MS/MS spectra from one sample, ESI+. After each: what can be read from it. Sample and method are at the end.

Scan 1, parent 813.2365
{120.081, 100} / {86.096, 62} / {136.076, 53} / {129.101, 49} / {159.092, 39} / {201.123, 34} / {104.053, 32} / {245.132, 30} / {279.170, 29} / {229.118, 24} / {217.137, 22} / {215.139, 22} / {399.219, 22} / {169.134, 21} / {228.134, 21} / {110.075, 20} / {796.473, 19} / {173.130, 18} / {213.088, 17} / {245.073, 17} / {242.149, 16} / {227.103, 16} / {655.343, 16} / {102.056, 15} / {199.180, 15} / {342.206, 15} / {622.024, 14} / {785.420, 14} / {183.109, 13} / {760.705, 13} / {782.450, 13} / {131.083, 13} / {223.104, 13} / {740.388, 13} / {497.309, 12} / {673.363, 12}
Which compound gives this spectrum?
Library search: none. No formula scored well. Low-mass fragments fit 136.076 C8H10NO+, 120.081 C8H10N+, 86.096 C5H12N+. Possible markers: 136.076 (tyrosine immonium), 120.081 (phenylalanine immonium), 86.096 (leucine or isoleucine immonium). tR 316 s.

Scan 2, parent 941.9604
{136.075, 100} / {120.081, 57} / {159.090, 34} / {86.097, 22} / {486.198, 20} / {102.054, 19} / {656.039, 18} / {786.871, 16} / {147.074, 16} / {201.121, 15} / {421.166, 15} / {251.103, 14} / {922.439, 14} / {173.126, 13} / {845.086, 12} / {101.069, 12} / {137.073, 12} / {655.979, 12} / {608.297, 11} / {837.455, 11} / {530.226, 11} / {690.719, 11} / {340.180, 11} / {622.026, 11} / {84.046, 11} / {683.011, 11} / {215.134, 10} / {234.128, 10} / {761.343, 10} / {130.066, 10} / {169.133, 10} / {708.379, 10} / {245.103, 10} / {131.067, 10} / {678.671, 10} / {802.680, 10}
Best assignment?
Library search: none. No formula scored well. Low-mass fragments fit 159.090 C10H11N2+, 120.081 C8H10N+, 102.054 C4H8NO2+, 86.097 C5H12N+. Possible markers: 159.090 (tryptophan immonium), 120.081 (phenylalanine immonium), 86.097 (leucine or isoleucine immonium). tR 318 s.

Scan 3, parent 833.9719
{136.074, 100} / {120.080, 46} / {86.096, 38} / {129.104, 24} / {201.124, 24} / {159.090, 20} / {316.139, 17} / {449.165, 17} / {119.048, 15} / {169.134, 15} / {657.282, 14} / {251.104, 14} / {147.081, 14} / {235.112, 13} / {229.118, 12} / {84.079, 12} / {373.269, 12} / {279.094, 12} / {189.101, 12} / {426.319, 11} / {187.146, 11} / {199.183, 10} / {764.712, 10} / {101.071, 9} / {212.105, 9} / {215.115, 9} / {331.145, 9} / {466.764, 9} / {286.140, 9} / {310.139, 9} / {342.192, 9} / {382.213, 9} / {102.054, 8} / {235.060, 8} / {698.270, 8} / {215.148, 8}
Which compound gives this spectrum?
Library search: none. No formula scored well. Low-mass fragments fit 169.134 C9H17N2O+, 120.080 C8H10N+, 102.054 C4H8NO2+, 101.071 C4H9N2O+, 86.096 C5H12N+. Possible markers: 120.080 (phenylalanine immonium), 86.096 (leucine or isoleucine immonium). tR 323 s.

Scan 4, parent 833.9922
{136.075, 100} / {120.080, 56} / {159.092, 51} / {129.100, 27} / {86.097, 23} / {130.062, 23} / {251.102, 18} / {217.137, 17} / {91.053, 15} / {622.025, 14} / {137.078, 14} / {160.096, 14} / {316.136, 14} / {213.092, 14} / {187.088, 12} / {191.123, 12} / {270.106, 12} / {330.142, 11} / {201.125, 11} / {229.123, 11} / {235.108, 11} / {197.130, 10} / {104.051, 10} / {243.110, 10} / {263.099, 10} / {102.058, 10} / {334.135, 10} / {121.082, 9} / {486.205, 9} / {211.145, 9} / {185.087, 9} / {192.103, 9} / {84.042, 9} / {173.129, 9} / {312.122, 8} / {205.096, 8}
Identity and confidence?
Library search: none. No formula scored well. Low-mass fragments fit 120.080 C8H10N+, 86.097 C5H12N+. Possible markers: 120.080 (phenylalanine immonium), 86.097 (leucine or isoleucine immonium). tR 324 s.

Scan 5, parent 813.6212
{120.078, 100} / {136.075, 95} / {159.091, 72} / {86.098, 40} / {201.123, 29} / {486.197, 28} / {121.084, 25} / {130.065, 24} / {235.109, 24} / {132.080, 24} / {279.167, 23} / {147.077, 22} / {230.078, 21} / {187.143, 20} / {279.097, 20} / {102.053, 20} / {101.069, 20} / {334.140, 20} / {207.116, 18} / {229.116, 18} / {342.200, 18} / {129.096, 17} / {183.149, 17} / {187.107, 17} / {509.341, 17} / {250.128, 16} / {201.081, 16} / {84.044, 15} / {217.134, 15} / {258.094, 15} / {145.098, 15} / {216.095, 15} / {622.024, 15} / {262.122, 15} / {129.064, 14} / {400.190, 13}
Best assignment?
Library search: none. No formula scored well. Low-mass fragments fit 159.091 C10H11N2+, 132.080 C9H10N+, 130.065 C9H8N+, 84.044 C4H6NO+. Possible markers: 159.091 (tryptophan immonium), 130.065 (indole methylene), 84.044 (glutamate or glutamine fragment). tR 326 s.

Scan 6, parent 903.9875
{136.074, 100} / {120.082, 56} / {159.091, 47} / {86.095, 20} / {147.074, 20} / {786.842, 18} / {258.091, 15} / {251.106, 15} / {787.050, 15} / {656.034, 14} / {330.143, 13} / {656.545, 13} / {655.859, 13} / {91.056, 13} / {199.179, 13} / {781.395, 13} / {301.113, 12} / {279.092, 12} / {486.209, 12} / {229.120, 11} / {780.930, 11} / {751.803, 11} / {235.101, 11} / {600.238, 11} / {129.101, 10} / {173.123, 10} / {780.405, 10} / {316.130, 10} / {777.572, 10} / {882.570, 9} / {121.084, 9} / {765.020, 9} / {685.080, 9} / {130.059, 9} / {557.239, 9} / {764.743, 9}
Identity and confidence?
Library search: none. No formula scored well. Low-mass fragments fit 159.091 C10H11N2+, 86.095 C5H12N+. Possible markers: 159.091 (tryptophan immonium), 86.095 (leucine or isoleucine immonium). tR 327 s.

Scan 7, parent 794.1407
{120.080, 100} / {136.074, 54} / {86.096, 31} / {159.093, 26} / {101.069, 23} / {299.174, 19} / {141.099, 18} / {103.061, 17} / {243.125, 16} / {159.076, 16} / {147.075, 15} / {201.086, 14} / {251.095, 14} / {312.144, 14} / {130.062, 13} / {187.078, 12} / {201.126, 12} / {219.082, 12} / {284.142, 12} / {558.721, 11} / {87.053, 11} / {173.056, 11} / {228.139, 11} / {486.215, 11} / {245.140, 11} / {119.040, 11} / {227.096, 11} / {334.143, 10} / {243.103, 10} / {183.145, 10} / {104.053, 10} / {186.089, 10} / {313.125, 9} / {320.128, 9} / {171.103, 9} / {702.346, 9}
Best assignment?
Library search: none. No formula scored well. Low-mass fragments fit 159.076 C6H11N2O3+, 120.080 C8H10N+, 86.096 C5H12N+. Possible markers: 120.080 (phenylalanine immonium), 86.096 (leucine or isoleucine immonium). tR 330 s.

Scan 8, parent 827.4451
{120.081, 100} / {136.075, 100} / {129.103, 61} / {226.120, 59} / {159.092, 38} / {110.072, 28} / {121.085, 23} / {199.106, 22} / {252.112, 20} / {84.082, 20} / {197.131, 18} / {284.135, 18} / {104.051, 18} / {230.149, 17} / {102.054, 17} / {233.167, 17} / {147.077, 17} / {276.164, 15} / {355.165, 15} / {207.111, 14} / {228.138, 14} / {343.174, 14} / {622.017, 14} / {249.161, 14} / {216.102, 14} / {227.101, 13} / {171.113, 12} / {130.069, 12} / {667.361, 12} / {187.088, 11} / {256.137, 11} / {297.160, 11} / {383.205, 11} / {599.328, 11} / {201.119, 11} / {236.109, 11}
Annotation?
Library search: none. No formula scored well. Low-mass fragments fit 159.092 C10H11N2+, 129.103 C6H13N2O+, 120.081 C8H10N+, 102.054 C4H8NO2+. Possible markers: 159.092 (tryptophan immonium), 120.081 (phenylalanine immonium). tR 354 s.

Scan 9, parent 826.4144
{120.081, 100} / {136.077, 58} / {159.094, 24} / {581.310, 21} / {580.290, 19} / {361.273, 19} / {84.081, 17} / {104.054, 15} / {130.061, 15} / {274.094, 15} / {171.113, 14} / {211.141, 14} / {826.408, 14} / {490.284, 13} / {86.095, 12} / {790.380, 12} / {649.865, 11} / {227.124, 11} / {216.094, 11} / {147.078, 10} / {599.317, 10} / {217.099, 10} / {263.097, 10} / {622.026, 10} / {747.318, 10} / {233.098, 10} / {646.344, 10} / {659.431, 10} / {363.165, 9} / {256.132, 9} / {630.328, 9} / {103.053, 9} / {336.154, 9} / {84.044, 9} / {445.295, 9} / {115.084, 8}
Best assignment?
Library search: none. No formula scored well. Low-mass fragments fit 120.081 C8H10N+, 84.081 C5H10N+, 84.044 C4H6NO+. Possible markers: 120.081 (phenylalanine immonium), 84.081 (lysine or pipecolate immonium). tR 357 s.

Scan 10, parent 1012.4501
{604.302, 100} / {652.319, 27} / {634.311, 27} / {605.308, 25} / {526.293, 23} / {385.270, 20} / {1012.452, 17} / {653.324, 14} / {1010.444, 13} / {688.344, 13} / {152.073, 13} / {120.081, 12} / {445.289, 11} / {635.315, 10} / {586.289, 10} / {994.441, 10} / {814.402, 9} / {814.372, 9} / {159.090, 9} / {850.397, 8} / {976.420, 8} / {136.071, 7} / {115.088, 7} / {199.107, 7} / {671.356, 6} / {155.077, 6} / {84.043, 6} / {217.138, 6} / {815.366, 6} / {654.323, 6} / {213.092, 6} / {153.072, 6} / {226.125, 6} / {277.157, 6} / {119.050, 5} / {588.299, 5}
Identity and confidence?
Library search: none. No formula scored well. Precursor loses C12H20O10 to 688.344. Low-mass fragments fit 120.081 C8H10N+. tR 358 s.

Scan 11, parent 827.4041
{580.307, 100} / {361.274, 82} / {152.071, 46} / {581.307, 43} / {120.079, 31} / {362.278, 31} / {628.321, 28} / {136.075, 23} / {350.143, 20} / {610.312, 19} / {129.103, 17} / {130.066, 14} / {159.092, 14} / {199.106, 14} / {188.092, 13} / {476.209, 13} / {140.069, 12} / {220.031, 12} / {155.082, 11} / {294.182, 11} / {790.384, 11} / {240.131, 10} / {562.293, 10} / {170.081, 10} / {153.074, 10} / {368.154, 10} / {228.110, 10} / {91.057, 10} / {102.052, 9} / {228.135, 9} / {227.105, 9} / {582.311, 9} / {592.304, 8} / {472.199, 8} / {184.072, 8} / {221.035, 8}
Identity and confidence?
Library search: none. No formula scored well. Low-mass fragments fit 159.092 C10H11N2+, 152.071 C8H10NO2+. tR 363 s.

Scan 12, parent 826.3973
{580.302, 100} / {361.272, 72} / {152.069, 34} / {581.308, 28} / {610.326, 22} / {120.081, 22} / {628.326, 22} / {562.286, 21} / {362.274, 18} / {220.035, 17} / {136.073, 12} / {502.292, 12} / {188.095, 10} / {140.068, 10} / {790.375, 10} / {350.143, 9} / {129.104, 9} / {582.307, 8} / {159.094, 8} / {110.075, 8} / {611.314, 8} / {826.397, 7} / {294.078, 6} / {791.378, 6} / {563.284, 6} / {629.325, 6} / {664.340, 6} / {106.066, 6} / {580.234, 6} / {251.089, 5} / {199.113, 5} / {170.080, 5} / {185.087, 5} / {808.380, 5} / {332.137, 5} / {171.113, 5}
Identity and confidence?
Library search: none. No formula scored well. Precursor loses C12H20O10 to 502.292. Low-mass fragments fit 120.081 C8H10N+. Possible markers: 120.081 (phenylalanine immonium). tR 363 s.

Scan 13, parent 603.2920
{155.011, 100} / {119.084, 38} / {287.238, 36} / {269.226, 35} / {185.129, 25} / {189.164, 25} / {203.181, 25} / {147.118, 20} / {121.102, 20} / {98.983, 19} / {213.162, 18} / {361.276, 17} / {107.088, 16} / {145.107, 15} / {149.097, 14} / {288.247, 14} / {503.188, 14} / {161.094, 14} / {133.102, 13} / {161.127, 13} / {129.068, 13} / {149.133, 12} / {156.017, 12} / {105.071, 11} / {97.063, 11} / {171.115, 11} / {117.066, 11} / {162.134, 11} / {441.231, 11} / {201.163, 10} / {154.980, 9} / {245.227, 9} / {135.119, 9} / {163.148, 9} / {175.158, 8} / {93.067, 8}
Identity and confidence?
Best ion formula, uncertain: C29H48O11P+. Another ion of the same compound would help confirm this. tR 378 s.

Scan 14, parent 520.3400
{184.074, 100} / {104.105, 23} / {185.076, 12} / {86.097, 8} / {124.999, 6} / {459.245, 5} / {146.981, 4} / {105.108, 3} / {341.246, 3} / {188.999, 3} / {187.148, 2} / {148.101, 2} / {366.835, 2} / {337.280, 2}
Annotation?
C26H51NO7P+; most likely C26H50NO7P as [M+H]+. No structure assigned. Likely class: Glycerophospholipids. Confidence 0.96. tR 448 s.
Fragment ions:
- 86.097: C5H12N+
- 124.999: C2H6O4P+

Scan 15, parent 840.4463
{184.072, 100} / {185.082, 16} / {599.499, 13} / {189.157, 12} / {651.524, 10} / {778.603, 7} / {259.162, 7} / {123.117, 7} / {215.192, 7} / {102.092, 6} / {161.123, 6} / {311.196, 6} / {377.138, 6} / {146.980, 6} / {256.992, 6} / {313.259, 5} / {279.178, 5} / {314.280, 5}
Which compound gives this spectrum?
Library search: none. No formula scored well. Low-mass fragments fit 123.117 C9H15+, 102.092 C5H12NO+. tR 568 s.

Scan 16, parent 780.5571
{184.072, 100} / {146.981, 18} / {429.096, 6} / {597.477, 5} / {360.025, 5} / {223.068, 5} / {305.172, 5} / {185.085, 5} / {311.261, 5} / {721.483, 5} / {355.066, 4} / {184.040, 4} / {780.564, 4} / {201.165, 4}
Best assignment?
Best ion formula, uncertain: C44H79NO8P+. Likely class: Glycerophospholipids. Confidence 0.89. tR 628 s.
Fragment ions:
- 184.040: C11H6NO2+
- 721.483: C41H70O8P+ (loss of C3H9N)

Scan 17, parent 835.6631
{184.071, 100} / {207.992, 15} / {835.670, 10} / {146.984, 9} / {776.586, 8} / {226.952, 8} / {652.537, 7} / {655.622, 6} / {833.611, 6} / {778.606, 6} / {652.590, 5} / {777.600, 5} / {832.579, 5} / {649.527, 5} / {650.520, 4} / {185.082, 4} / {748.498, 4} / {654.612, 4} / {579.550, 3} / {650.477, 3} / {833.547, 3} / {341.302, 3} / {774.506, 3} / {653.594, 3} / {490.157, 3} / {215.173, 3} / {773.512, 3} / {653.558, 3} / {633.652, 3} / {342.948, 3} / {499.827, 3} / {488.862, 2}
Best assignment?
Composition C47H93N2NaO6P+; not identified further. tR 793 s.

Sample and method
Sample origin: Mus musculus
Instrument: maXis
Health: healthy
Background: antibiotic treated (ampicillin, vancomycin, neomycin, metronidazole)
Treatment: vehicle gavage
Material: liver
Method: C18 reverse phase, ESI positive, maXis Impact HD
Extract: methanol-water (7:3)
Study: Antibiotic Mice All Tissue
